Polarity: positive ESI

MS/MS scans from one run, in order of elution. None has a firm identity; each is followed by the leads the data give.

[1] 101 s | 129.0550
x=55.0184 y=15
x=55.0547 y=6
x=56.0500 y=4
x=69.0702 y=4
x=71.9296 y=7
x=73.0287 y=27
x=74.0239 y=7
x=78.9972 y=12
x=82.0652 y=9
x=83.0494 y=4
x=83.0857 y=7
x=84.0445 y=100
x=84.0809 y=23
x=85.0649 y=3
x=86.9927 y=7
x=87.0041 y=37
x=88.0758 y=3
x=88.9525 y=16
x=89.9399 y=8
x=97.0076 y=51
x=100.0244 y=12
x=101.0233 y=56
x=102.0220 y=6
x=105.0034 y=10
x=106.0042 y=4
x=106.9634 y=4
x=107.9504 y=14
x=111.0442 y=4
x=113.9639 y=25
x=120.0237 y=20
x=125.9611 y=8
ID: Neutral losses: C2H4 to 101.0233. Low-mass fragments fit 101.0233 C4H5O3+, 84.0445 C4H6NO+, 74.0239 C2H4NO2+, 73.0287 C3H5O2+, 55.0547 C4H7+, 55.0184 C3H3O+. Commonly read as 84.0445 (glutamate or glutamine fragment), though other structures fit.

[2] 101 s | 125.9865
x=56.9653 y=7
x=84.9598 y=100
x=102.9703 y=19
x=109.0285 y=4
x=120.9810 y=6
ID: Likely calcium adduct ion: CaC3H4NO2+. (p = 0.65)

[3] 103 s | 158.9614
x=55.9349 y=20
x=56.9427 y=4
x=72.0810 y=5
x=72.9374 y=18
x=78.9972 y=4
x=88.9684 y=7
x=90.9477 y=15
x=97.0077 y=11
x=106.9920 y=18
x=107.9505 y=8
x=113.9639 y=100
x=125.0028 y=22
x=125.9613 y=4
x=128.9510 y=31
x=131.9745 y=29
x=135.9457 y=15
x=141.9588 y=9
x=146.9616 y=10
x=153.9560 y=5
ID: Reads as inorganic or metal-containing ion. (p = 0.80)

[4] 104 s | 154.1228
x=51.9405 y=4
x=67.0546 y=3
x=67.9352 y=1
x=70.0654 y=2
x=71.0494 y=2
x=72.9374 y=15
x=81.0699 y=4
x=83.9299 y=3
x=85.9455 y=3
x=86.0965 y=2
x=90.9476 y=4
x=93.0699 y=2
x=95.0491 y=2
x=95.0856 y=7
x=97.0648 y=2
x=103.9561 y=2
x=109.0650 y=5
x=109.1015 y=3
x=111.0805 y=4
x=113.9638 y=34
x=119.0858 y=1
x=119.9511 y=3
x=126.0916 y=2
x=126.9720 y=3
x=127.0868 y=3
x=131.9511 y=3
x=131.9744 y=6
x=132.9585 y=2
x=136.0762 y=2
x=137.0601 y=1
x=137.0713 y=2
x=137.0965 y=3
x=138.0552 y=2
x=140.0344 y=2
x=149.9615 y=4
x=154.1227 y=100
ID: Tentative composition C9H16NO+.

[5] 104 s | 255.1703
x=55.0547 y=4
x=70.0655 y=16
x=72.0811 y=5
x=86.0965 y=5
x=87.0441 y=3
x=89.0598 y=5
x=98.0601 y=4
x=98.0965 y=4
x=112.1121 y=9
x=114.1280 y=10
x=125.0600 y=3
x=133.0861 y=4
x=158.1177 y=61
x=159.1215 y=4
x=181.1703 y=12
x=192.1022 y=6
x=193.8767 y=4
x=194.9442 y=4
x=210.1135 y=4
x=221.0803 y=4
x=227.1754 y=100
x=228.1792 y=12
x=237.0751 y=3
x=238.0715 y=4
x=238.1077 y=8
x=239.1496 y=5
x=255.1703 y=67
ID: Tentative composition C13H23N2O3+. (p = 0.87).
Peak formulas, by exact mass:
- 255.1703: precursor
- 227.1754: C12H23N2O2+ loss of CO
- 210.1135: C11H16NO3+ loss of C2H7N
- 192.1022: C11H14NO2+ loss of C2H9NO
- 181.1703: C11H21N2+ loss of C2H2O3
- 158.1177: C8H16NO2+ loss of C5H7NO
- 114.1280: C7H16N+
- 112.1121: C7H14N+
- 98.0965: C6H12N+
- 98.0601: C5H8NO+
- 86.0965: C5H12N+
- 72.0811: C4H10N+
- 70.0655: C4H8N+

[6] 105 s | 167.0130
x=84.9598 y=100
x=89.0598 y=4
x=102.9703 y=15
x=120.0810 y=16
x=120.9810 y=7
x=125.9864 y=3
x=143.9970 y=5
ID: Likely calcium adduct ion: CaC5H7N2O2+. (p = 0.86)

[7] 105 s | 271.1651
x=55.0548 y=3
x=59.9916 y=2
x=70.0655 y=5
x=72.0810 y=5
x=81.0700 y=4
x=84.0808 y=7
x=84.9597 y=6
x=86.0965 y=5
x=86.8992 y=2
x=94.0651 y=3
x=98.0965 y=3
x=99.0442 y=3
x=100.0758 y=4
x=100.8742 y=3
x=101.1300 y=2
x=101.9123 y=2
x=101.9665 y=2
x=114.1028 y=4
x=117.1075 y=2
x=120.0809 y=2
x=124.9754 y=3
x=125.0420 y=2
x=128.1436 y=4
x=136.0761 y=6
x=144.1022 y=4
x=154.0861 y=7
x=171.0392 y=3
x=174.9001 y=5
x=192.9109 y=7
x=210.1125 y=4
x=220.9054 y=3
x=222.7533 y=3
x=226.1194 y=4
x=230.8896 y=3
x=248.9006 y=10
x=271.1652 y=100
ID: Tentative composition C13H23N2O4+. This scan alone may not settle the call. (p = 0.76).
Peak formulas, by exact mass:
- 271.1652: precursor
- 226.1194: C12H18O4+•
- 210.1125: C11H16NO3+ loss of C2H7NO
- 154.0861: C8H12NO2+
- 144.1022: C7H14NO2+
- 136.0761: C8H10NO+
- 128.1436: C8H18N+
- 120.0809: C8H10N+
- 100.0758: C5H10NO+
- 99.0442: C5H7O2+
- 98.0965: C6H12N+
- 94.0651: C6H8N+
- 86.0965: C5H12N+
- 84.0808: C5H10N+
- 81.0700: C6H9+
- 72.0810: C4H10N+
- 70.0655: C4H8N+
- 55.0548: C4H7+

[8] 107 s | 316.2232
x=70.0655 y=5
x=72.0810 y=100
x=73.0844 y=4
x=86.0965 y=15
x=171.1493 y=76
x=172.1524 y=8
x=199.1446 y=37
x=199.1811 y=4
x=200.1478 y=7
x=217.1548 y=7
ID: Likely CC(C)C(N)C(=O)NC(C(=O)NC(C(=O)O)C(C)C)C(C)C or a close isomer (C15H29N3O4, [M+H]+). Likely class: Polypeptides. (p = 0.71).
Peak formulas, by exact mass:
- 217.1548: C10H21N2O3+ loss of C5H9NO
- 199.1446: C10H19N2O2+
- 171.1493: C9H19N2O+
- 86.0965: C5H12N+
- 72.0810: C4H10N+
- 70.0655: C4H8N+
Structure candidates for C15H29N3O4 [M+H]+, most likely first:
- CC(C)C(N)C(=O)NC(C(=O)NC(C(=O)O)C(C)C)C(C)C 71%
- not listed 29%

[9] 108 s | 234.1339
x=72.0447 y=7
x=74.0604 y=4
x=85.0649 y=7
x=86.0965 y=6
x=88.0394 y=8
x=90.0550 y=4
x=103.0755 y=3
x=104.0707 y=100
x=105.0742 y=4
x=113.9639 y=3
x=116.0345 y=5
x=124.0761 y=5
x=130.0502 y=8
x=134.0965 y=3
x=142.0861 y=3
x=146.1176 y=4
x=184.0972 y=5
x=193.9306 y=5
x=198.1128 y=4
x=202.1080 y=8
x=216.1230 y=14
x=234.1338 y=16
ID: Tentatively Methyl pantothenate, COC(=O)CCNC(=O)C(O)C(C)(C)CO (C10H19NO5, [M+H]+). Likely class: Carboxylic acids and derivatives. (p = 0.63).
Peak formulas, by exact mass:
- 234.1338: precursor
- 216.1230: C10H18NO4+ loss of H2O
- 202.1080: C9H16NO4+ loss of CH4O
- 184.0972: C9H14NO3+ loss of CH6O2
- 130.0502: C5H8NO3+
- 124.0761: C7H10NO+
- 116.0345: C4H6NO3+
- 104.0707: C4H10NO2+
- 88.0394: C3H6NO2+
- 86.0965: C5H12N+
- 85.0649: C5H9O+
- 72.0447: C3H6NO+
Structure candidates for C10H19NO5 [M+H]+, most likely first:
- Methyl pantothenate, COC(=O)CCNC(=O)C(O)C(C)(C)CO 63%
- not listed 37%

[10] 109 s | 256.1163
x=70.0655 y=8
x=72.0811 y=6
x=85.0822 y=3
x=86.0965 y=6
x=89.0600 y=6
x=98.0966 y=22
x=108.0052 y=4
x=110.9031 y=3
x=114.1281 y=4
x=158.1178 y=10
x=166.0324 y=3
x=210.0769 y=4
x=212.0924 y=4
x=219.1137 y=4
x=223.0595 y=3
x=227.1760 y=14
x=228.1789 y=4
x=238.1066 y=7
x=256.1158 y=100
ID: Tentatively Methyl pantothenate, COC(=O)CCNC(=O)C(O)C(C)(C)CO (C10H19NO5, [M+Na]+). Likely class: Carboxylic acids and derivatives. Another ion of the same compound would help confirm this. (p = 0.58).
Peak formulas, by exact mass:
- 256.1158: precursor
- 158.1178: C8H16NO2+ loss of C2H3NaO3
- 114.1281: C7H16N+
- 108.0052: C3H3NNaO2+
- 98.0966: C6H12N+
- 89.0600: C4H9O2+
- 86.0965: C5H12N+
- 72.0811: C4H10N+
- 70.0655: C4H8N+

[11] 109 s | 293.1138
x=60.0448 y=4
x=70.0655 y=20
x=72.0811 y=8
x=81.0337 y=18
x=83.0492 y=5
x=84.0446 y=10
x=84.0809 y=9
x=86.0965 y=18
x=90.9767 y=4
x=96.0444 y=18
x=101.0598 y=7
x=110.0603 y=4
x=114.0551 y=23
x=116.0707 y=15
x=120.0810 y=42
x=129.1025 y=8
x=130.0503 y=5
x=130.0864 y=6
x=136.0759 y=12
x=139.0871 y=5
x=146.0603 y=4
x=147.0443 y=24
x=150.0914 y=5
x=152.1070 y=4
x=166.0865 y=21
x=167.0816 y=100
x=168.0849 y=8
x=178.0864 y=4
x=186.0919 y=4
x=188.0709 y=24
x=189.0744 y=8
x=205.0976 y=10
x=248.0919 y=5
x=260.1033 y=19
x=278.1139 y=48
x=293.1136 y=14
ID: Tentative composition C14H17N2O5+. (p = 0.53).
Peak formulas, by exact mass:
- 293.1136: precursor
- 248.0919: C13H14NO4+ loss of CH3NO
- 205.0976: C11H13N2O2+ loss of C3H4O3
- 188.0709: C11H10NO2+
- 178.0864: C10H12NO2+
- 167.0816: C8H11N2O2+
- 166.0865: C9H12NO2+
- 152.1070: C9H14NO+
- 150.0914: C9H12NO+
- 147.0443: C9H7O2+
- 139.0871: C7H11N2O+
- 136.0759: C8H10NO+
- 130.0864: C6H12NO2+
- 130.0503: C5H8NO3+
- 129.1025: C6H13N2O+
- 120.0810: C8H10N+
- 116.0707: C5H10NO2+
- 114.0551: C5H8NO2+
- 101.0598: C5H9O2+
- 96.0444: C5H6NO+
- 86.0965: C5H12N+
- 84.0809: C5H10N+
- 84.0446: C4H6NO+
- 83.0492: C5H7O+
- 81.0337: C5H5O+
- 72.0811: C4H10N+
- 70.0655: C4H8N+

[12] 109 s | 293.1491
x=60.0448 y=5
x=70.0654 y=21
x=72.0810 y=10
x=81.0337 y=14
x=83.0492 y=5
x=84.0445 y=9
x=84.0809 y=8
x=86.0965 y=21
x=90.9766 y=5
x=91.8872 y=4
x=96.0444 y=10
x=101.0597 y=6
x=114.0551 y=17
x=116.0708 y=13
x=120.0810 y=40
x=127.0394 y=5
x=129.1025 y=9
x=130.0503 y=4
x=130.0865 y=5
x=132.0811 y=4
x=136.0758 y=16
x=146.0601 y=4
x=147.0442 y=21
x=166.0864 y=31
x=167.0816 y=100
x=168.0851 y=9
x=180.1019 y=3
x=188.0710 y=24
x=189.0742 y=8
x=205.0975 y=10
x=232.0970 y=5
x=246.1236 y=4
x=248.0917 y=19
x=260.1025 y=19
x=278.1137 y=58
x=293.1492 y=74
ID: Tentative composition C15H21N2O4+. (p = 0.81).
Peak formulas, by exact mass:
- 293.1492: precursor
- 248.0917: C13H14NO4+ loss of C2H7N
- 232.0970: C13H14NO3+ loss of C2H7NO
- 205.0975: C11H13N2O2+ loss of C4H8O2
- 188.0710: C11H10NO2+
- 167.0816: C8H11N2O2+
- 166.0864: C9H12NO2+
- 147.0442: C9H7O2+
- 136.0758: C8H10NO+
- 130.0865: C6H12NO2+
- 130.0503: C5H8NO3+
- 129.1025: C6H13N2O+
- 127.0394: C6H7O3+
- 120.0810: C8H10N+
- 116.0708: C5H10NO2+
- 114.0551: C5H8NO2+
- 101.0597: C5H9O2+
- 96.0444: C5H6NO+
- 86.0965: C5H12N+
- 84.0809: C5H10N+
- 84.0445: C4H6NO+
- 83.0492: C5H7O+
- 81.0337: C5H5O+
- 72.0810: C4H10N+
- 70.0654: C4H8N+
- 60.0448: C2H6NO+

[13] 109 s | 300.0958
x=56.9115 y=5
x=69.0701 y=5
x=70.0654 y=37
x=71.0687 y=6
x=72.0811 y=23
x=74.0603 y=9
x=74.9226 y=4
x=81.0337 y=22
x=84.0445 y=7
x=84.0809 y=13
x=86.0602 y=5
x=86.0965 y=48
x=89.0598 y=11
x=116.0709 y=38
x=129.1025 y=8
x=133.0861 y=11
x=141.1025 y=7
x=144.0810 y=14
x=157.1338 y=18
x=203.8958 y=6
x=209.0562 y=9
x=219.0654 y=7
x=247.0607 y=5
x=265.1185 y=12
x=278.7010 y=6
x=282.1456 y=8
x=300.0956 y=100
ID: Ion C13H15N3NaO4+, likely [M+Na]+ of C13H15N3O4; structure open. Another ion of the same compound would help confirm this. (p = 0.81).
Peak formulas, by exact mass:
- 300.0956: precursor
- 219.0654: C12H11O4+ loss of CH4N3Na
- 209.0562: C9H9N2O4+ loss of C4H6NNa
- 144.0810: C10H10N+
- 141.1025: C7H13N2O+
- 116.0709: C5H10NO2+
- 89.0598: C4H9O2+
- 86.0965: C5H12N+
- 86.0602: C4H8NO+
- 84.0809: C5H10N+
- 84.0445: C4H6NO+
- 81.0337: C5H5O+
- 74.0603: C3H8NO+
- 72.0811: C4H10N+
- 70.0654: C4H8N+
- 69.0701: C5H9+

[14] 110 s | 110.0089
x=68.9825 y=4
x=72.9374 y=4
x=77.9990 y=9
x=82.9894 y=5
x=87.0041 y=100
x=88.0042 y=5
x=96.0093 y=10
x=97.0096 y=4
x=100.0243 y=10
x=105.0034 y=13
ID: Likely magnesium adduct ion: MgC3H4NO2+. (p = 0.94)

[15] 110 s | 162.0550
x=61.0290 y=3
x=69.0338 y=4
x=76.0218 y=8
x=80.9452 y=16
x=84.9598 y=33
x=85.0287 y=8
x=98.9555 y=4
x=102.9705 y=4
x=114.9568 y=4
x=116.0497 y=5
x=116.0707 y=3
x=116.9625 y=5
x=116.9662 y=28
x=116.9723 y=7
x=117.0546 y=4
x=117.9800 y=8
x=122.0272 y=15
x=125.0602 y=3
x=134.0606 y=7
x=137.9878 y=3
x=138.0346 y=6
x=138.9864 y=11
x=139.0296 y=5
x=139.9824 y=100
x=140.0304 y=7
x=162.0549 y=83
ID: Tentative composition C9H8NO2+. Some main peaks are unassigned, so the spectrum may be mixed.
